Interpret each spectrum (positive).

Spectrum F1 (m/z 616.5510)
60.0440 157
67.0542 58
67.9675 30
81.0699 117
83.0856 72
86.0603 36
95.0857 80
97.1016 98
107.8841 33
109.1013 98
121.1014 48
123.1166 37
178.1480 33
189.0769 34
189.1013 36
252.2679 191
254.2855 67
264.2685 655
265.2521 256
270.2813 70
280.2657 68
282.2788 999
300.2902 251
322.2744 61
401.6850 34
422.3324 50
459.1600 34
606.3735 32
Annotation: A weak lead: Cer 36:0;O5, C36H73NO6, [M+H]+. Estimated probability 0.86. It comes off at 1421 s.
Fragment ions: 322.2744: C20H36NO2+; 300.2902: C18H38NO2+; 282.2788: C18H36NO+; 265.2521: C18H33O+; 264.2685: C18H34N+; 252.2679: C17H34N+; 121.1014: C9H13+; 109.1013: C8H13+; 97.1016: C7H13+; 95.0857: C7H11+; 83.0856: C6H11+; 81.0699: C6H9+; 67.0542: C5H7+; 60.0440: C2H6NO+

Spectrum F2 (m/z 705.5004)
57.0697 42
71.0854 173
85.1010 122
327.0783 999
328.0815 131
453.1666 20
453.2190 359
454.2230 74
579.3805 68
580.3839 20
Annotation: Best ion formula, uncertain: C45H70O4P+. Class: Organic phosphoric acids and derivatives. Estimated probability 0.67. It comes off at 1423 s.
Candidates for C45H69O4P [M+H]+, with the chance of each: tris(2-nonylphenyl) phosphate, CCCCCCCCCc1ccccc1OP(=O)(Oc1ccccc1CCCCCCCCC)Oc1ccccc1CCCCCCCCC, p=0.09; tris[2-(7-methyloctyl)phenyl] phosphate, CC(C)CCCCCCc1ccccc1OP(=O)(Oc1ccccc1CCCCCCC(C)C)Oc1ccccc1CCCCCCC(C)C, p=0.07; tris(4-nonylphenyl) phosphate, CCCCCCCCCc1ccc(OP(=O)(Oc2ccc(CCCCCCCCC)cc2)Oc2ccc(CCCCCCCCC)cc2)cc1, p=0.07; CCCCCCC(C)(C)c1ccc(OP(=O)(Oc2ccc(C(C)(C)CCCCCC)cc2)Oc2ccc(C(C)(C)CCCCCC)cc2)cc1 (in silico), p=0.04; not listed, p=0.73
Fragment ions: 453.2190: C27H34O4P+; 327.0783: C18H16O4P+; 85.1010: C6H13+; 71.0854: C5H11+; 57.0697: C4H9+

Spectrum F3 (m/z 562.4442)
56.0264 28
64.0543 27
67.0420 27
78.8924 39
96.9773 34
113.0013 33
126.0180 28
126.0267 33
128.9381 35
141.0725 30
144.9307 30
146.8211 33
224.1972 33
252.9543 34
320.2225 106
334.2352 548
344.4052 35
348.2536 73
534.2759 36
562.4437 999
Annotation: Likely formula C32H61NO5 ([M+Na]+, ion C32H61NNaO5+). Class: Carboxylic acids and derivatives. A better scan would help confirm this. Estimated probability 0.90. It comes off at 1424 s.
Candidates for C32H61NO5 [M+Na]+, with the chance of each: 2-(8-pentadecanoyloxypentadecanoylamino)acetic acid, CCCCCCCCCCCCCCC(=O)OC(CCCCCCC)CCCCCCC(=O)NCC(=O)O, p=0.10; 2-(8-tetradecanoyloxyhexadecanoylamino)acetic acid, CCCCCCCCCCCCCC(=O)OC(CCCCCCCC)CCCCCCC(=O)NCC(=O)O, p=0.06; CC(C)CCCCCCCCCCCC(=O)OC(CCCCCCCCCC(C)C)CC(=O)NCC(=O)O, p=0.05; CC(C)CCCCCCCCCCCC(CC(=O)NCC(=O)O)OC(=O)CCCCCCCCCC(C)C (in silico), p=0.04; CCCCCCCCCCCCCC(=O)OC(CCCCCCCCCCCCC)CC(=O)NCC(=O)O (in silico), p=0.03; not listed, p=0.72
Fragment ions: 562.4437: C32H61NNaO5+ (precursor); 334.2352: C18H33NNaO3+; 126.0180: C5H4NO3+

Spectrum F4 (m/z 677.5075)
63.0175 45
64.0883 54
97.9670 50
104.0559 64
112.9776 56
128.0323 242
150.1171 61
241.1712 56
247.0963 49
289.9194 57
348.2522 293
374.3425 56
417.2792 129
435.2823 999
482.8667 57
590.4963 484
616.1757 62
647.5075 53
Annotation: Tentatively CC(C)CCCCCCCCCCCC(=O)OC(CCCCCCCCCCCC(C)C)CC(=O)NCC(=O)NC(CO)C(=O)O or a related isomer (C37H70N2O7, [M+Na]+). Class: Carboxylic acids and derivatives. Estimated probability 0.52. It comes off at 1425 s.
Candidates for C37H70N2O7 [M+Na]+, with the chance of each: CC(C)CCCCCCCCCCCC(=O)OC(CCCCCCCCCCCC(C)C)CC(=O)NCC(=O)NC(CO)C(=O)O, p=0.41; NAGlySer 15:0/17:0, CCCCCCCCCCCCCCC(=O)OC(CCCCCCCC)CCCCCCCC(=O)NCC(=O)NC(CO)C(=O)O, p=0.06; not listed, p=0.53
Fragment ions: 435.2823: C22H40N2NaO5+; 374.3425: C25H44NO+; 348.2522: C21H34NO3+; 247.0963: C14H15O4+; 128.0323: C3H7NNaO3+

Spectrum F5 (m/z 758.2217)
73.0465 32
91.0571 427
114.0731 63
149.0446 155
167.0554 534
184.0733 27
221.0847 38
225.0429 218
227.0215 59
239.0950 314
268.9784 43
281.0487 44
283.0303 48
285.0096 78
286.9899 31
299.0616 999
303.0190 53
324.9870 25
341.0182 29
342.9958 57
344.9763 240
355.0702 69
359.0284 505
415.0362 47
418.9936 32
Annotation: Reads as siloxane background ion. Estimated probability 0.95. It comes off at 1441 s.

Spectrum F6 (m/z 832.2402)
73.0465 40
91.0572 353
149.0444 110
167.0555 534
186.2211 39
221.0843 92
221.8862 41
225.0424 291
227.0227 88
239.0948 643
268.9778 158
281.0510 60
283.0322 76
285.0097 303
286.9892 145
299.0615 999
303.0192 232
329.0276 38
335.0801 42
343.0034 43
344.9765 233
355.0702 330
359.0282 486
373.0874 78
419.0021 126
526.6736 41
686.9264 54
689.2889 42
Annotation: Reads as siloxane background ion. Estimated probability 0.95. It comes off at 1442 s.

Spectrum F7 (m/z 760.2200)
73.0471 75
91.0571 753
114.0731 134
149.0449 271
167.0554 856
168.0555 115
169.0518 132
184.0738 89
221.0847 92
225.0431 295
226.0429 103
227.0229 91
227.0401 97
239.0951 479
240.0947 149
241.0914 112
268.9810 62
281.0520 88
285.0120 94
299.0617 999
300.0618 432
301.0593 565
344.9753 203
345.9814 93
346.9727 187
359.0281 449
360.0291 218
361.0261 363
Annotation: Reads as siloxane background ion. Estimated probability 0.95. It comes off at 1443 s.

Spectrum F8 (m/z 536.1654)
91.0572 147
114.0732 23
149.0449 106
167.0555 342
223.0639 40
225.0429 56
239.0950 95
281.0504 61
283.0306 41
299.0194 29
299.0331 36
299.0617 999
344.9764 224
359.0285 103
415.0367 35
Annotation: Reads as siloxane background ion. Estimated probability 0.95. It comes off at 1447 s.

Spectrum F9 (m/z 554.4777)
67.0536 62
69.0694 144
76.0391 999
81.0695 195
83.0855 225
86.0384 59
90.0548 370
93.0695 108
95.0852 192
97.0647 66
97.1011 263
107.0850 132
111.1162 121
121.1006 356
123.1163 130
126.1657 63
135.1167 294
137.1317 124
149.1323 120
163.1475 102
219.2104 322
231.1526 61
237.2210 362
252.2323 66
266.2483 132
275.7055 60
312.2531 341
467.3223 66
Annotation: Tentatively CC(C)CCCCCCCCCCCC(=O)OC(CCCCCCCCCCC(C)C)CC(=O)NCC(=O)O or a related isomer (C33H63NO5, [M+H]+). Class: Carboxylic acids and derivatives. Estimated probability 0.52. It comes off at 1447 s.
Candidates for C33H63NO5 [M+H]+, with the chance of each: Topostin B-553, CCCCCCCCCCCCCC(CC(=O)NCC(=O)O)OC(=O)CCCCCCCCCCCC(C)C, p=0.15; CC(C)CCCCCCCCCCCC(=O)OC(CCCCCCCCCCC(C)C)CC(=O)NCC(=O)O, p=0.12; not listed, p=0.73
Fragment ions: 312.2531: C18H34NO3+; 266.2483: C17H32NO+; 252.2323: C16H30NO+; 237.2210: C16H29O+; 219.2104: C16H27+; 163.1475: C12H19+; 149.1323: C11H17+; 137.1317: C10H17+; 135.1167: C10H15+; 123.1163: C9H15+; 121.1006: C9H13+; 111.1162: C8H15+; 107.0850: C8H11+; 97.1011: C7H13+; 97.0647: C6H9O+; 95.0852: C7H11+; 93.0695: C7H9+; 90.0548: C3H8NO2+; 83.0855: C6H11+; 81.0695: C6H9+; 76.0391: C2H6NO2+; 69.0694: C5H9+; 67.0536: C5H7+

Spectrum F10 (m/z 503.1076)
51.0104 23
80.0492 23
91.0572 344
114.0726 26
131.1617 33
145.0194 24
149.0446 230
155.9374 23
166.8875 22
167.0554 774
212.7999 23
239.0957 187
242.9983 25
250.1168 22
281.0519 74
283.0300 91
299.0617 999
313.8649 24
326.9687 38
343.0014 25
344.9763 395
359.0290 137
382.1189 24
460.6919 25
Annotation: Reads as siloxane background ion. Estimated probability 0.95. It comes off at 1449 s.

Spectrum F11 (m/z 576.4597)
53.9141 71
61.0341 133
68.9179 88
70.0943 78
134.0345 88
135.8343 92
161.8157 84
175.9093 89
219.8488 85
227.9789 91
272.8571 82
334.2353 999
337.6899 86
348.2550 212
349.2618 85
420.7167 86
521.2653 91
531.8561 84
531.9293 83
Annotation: Likely NAGly 15:0/16:0, CCCCCCCCCCCCCCC(=O)OC(CCCCCCCC)CCCCCCC(=O)NCC(=O)O or a close isomer (C33H63NO5, [M+Na]+). Class: Carboxylic acids and derivatives. A better scan would help confirm this. Estimated probability 0.82. It comes off at 1455 s.
Candidates for C33H63NO5 [M+Na]+, with the chance of each: Topostin B-553, CCCCCCCCCCCCCC(CC(=O)NCC(=O)O)OC(=O)CCCCCCCCCCCC(C)C, p=0.26; NAGly 15:0/16:0, CCCCCCCCCCCCCCC(=O)OC(CCCCCCCC)CCCCCCC(=O)NCC(=O)O, p=0.24; CC(C)CCCCCCCCCCCC(=O)OC(CCCCCCCCCCC(C)C)CC(=O)NCC(=O)O, p=0.07; CC(C)CCCCCCCCCCCC(CC(=O)NCC(=O)O)OC(=O)CCCCCCCCCCC(C)C, p=0.05; not listed, p=0.38
Fragment ions: 334.2353: C18H33NNaO3+

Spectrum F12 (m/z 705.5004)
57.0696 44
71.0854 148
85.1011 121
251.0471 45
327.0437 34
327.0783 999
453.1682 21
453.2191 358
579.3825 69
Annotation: Best ion formula, uncertain: C45H70O4P+. Class: Organic phosphoric acids and derivatives. Estimated probability 0.67. It comes off at 1455 s.
Candidates for C45H69O4P [M+H]+, with the chance of each: tris(2-nonylphenyl) phosphate, CCCCCCCCCc1ccccc1OP(=O)(Oc1ccccc1CCCCCCCCC)Oc1ccccc1CCCCCCCCC, p=0.09; tris[2-(7-methyloctyl)phenyl] phosphate, CC(C)CCCCCCc1ccccc1OP(=O)(Oc1ccccc1CCCCCCC(C)C)Oc1ccccc1CCCCCCC(C)C, p=0.07; tris(4-nonylphenyl) phosphate, CCCCCCCCCc1ccc(OP(=O)(Oc2ccc(CCCCCCCCC)cc2)Oc2ccc(CCCCCCCCC)cc2)cc1, p=0.07; CCCCCCC(C)(C)c1ccc(OP(=O)(Oc2ccc(C(C)(C)CCCCCC)cc2)Oc2ccc(C(C)(C)CCCCCC)cc2)cc1 (in silico), p=0.04; not listed, p=0.73
Fragment ions: 453.2191: C27H34O4P+; 327.0783: C18H16O4P+; 251.0471: C12H12O4P+; 85.1011: C6H13+; 71.0854: C5H11+; 57.0696: C4H9+

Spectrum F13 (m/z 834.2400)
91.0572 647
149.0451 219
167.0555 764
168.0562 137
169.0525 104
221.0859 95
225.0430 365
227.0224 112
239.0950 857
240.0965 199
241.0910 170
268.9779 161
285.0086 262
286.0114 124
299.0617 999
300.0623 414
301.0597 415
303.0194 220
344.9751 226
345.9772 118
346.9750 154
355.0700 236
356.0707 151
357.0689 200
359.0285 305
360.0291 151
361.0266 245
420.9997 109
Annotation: Reads as siloxane background ion. A better scan would help confirm this. Estimated probability 0.93. It comes off at 1462 s.

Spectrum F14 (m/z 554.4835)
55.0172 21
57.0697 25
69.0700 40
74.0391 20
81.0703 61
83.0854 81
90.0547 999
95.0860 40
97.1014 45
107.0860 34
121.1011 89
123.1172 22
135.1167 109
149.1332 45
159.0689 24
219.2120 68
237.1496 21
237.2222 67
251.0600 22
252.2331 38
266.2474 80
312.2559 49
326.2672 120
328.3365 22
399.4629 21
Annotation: Fragments with one fitting formula: 135.1167 C10H15+, 121.1011 C9H13+, 90.0547 C3H8NO2+, 83.0854 C6H11+, 81.0703 C6H9+. It comes off at 1471 s.

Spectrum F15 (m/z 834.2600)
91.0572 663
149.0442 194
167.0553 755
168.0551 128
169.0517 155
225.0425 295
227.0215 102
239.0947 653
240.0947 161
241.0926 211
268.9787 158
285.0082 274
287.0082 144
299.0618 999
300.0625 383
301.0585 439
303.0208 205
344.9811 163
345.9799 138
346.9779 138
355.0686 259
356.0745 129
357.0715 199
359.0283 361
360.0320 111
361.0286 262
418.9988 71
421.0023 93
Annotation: Reads as siloxane background ion. Estimated probability 0.95. It comes off at 1472 s.

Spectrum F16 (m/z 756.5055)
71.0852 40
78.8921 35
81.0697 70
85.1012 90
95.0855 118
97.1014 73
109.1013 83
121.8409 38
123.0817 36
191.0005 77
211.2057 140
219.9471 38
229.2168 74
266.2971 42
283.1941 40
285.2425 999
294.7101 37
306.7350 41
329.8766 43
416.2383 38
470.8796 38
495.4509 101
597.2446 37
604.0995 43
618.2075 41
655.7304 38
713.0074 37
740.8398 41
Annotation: Fragments with one fitting formula: 109.1013 C8H13+, 97.1014 C7H13+, 95.0855 C7H11+, 85.1012 C6H13+, 81.0697 C6H9+. It comes off at 1475 s.

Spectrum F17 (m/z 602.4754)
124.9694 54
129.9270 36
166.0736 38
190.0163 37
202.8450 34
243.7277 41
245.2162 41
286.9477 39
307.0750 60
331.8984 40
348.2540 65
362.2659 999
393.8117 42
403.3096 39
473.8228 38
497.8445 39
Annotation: Likely formula C35H65NO5 ([M+Na]+, ion C35H65NNaO5+). Class: Carboxylic acids and derivatives. A better scan would help confirm this. Estimated probability 0.92. It comes off at 1478 s.
Candidates for C35H65NO5 [M+Na]+, with the chance of each: 2-[9-[(Z)-pentadec-9-enoyl]oxyoctadecanoylamino]acetic acid, CCCCCC=CCCCCCCCC(=O)OC(CCCCCCCCC)CCCCCCCC(=O)NCC(=O)O, p=0.15; COC(=O)CNC(=O)CC(CCCCCCCCCCCC(C)C)OC(=O)CCC=CCCCCCCCC(C)C, p=0.11; CC(C)CCCCCCCC=CCCC(=O)OC(CCCCCCCCCCCCC(C)C)CC(=O)NCC(=O)O (in silico), p=0.04; not listed, p=0.70
Fragment ions: 362.2659: C20H37NNaO3+; 348.2540: C21H34NO3+

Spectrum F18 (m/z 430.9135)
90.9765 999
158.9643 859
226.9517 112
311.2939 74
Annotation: Reads as salt cluster ion (C6H6O12Na7+). Estimated probability 0.84. It comes off at 1487 s.

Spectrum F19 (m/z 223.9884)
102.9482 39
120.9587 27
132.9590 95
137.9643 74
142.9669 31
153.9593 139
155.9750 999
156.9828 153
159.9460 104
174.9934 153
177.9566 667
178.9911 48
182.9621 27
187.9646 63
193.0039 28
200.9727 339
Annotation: Reads as inorganic or metal-containing ion. Estimated probability 0.80. It comes off at 1491 s.

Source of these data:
Source given for the study: environmental samples
MS platform: Q Exactive
Preparation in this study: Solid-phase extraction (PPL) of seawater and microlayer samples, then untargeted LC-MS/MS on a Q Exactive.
Setting: seaspray mesocosm
Material: total organic matter
Extract: solid-phase extraction (PPL)
Project: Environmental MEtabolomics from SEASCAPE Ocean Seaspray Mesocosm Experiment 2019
